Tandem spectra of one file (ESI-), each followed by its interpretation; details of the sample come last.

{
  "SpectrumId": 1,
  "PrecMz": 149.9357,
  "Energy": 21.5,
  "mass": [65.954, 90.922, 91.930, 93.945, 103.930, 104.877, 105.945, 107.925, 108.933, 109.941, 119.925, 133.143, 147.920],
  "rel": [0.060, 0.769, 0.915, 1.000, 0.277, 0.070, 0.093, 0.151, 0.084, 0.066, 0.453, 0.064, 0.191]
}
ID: Reads as inorganic or metal-containing ion. Estimated probability 0.80. RT = 11.0 min

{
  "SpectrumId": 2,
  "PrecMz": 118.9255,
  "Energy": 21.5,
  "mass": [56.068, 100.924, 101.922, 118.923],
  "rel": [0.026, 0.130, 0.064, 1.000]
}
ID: Reads as inorganic or metal-containing ion. Estimated probability 0.80. The spectrum may be mixed. RT = 11.1 min

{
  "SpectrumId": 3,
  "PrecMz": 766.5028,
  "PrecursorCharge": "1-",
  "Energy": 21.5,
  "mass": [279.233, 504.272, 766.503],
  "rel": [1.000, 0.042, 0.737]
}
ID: Main product ions: 504.272 C24H43NO8P-, 279.233 C18H31O2-. C42H73NO9P-; most likely C42H74NO9P as [M-H]-. No structure assigned. Likely class: Glycerophospholipids. Estimated probability 0.77. RT = 11.1 min.
Candidates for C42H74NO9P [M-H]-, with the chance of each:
CCCCCC=CCC=CCCCCCCCC(=O)OCC(COP(=O)(O)OCCNC=O)OC(=O)CCCCCCCC=CCC=CCCCCC (in silico): 15%
other: 85%

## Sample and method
Species: Solanum lycopersicum
Mass spectrometer: Thermo Q Exactive Plus Orbitrap
Preparation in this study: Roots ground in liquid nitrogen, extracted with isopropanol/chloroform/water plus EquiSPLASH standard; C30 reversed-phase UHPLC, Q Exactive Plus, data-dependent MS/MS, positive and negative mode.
Sample metadata: strain: Moneymaker; treatment: hypoxia (48 h waterlogging); method: C30 reversed phase, negative mode; extract: isopropanol/chloroform/methanol lipid extraction; material: roots
Study: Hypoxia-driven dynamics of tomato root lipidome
